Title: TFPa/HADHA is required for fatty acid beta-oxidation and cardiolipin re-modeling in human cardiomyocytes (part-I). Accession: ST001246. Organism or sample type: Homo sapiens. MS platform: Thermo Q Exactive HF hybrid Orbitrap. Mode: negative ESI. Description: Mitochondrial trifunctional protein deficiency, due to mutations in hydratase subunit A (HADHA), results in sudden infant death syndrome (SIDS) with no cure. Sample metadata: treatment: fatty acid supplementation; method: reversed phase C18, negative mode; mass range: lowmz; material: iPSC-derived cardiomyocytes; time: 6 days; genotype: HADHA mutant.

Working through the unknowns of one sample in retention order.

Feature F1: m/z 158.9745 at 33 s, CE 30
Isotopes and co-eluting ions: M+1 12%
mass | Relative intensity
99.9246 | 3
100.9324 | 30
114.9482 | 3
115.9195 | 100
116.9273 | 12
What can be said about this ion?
Likely inorganic or metal-containing ion.

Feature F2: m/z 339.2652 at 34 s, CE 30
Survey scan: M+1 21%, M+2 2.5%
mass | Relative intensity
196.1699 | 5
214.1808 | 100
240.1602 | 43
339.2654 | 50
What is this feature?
[M-H]- of C19H36N2O3; probably CUDA (internal standard), O=C(O)CCCCCCCCCCCNC(=O)NC1CCCCC1 or a near isomer.
Ranked candidates for C19H36N2O3 [M-H]-: CUDA (internal standard), O=C(O)CCCCCCCCCCCNC(=O)NC1CCCCC1 75%; something else 25%
Peak formulas, by exact mass: 339.2654: C19H35N2O3- precursor; 240.1602: C13H22NO3- (loss of C6H13N); 214.1808: C12H24NO2-; 196.1699: C12H22NO-

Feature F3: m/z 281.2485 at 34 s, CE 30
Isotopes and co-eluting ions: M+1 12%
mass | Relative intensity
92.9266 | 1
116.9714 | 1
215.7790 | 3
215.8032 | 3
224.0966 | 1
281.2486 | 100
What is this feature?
Likely inorganic or metal-containing ion. A better scan would help confirm this.

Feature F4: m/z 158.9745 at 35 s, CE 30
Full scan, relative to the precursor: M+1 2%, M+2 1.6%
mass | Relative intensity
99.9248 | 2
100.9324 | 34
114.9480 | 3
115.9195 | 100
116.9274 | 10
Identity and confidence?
Likely inorganic or metal-containing ion.

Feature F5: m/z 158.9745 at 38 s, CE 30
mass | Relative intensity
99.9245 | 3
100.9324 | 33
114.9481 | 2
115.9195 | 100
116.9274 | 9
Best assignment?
Likely inorganic or metal-containing ion.

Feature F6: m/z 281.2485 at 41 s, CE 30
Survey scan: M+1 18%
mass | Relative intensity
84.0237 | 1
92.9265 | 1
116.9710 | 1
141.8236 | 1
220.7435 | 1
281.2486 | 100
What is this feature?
Likely inorganic or metal-containing ion. A better scan would help confirm this.

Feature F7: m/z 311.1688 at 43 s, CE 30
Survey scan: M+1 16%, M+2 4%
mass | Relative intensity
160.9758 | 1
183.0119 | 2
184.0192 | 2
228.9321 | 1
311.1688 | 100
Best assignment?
C17H27O3S-; most likely C17H28O3S as [M-H]-. No structure assigned. Class: Benzene and substituted derivatives. A better scan would help confirm this.
Ranked candidates for C17H28O3S [M-H]-: 4-undecan-3-ylbenzenesulfonic acid, CCCCCCCCC(CC)c1ccc(S(=O)(=O)O)cc1 12%; 4-undecan-6-ylbenzenesulfonic acid, CCCCCC(CCCCC)c1ccc(S(=O)(=O)O)cc1 10%; C11-LAS, CCCCCCC(CCCC)c1ccc(S(=O)(=O)O)cc1 6%; 4-undecan-2-ylbenzenesulfonic acid, CCCCCCCCCC(C)c1ccc(S(=O)(=O)O)cc1 6%; something else 66%
Peak formulas, by exact mass: 311.1688: C17H27O3S- precursor; 184.0192: C8H8O3S-•; 183.0119: C8H7O3S-

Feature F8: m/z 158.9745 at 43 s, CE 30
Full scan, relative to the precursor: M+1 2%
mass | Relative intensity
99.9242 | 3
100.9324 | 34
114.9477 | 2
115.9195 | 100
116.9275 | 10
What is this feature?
Likely inorganic or metal-containing ion.

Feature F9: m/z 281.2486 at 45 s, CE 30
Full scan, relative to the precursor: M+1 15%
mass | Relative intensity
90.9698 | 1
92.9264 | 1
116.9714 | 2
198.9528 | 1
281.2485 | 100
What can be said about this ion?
Best ion formula, uncertain: C18H33O2-.

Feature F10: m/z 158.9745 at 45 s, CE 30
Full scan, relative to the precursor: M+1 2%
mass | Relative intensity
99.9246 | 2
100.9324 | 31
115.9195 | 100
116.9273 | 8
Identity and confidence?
Likely inorganic or metal-containing ion.

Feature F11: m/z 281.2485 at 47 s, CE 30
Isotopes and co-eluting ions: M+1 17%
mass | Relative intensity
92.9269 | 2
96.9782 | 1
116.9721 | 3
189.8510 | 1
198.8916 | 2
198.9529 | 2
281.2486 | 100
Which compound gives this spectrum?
Likely inorganic or metal-containing ion.

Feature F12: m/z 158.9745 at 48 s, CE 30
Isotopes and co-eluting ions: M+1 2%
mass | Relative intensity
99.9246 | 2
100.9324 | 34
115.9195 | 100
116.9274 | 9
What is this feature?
Likely inorganic or metal-containing ion.

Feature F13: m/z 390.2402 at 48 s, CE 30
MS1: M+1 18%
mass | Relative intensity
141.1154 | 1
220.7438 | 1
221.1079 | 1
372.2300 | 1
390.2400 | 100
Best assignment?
Best ion formula, uncertain: C21H32N3O4-. A better scan would help confirm this.

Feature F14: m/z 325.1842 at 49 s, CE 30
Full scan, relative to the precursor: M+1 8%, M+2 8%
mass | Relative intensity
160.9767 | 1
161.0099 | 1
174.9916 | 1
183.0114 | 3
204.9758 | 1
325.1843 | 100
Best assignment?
The ion is C18H29O3S-. A better scan would help confirm this.

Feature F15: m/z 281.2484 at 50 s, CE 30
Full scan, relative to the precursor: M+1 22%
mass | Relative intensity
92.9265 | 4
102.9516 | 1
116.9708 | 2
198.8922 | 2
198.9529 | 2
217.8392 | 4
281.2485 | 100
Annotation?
Likely inorganic or metal-containing ion.
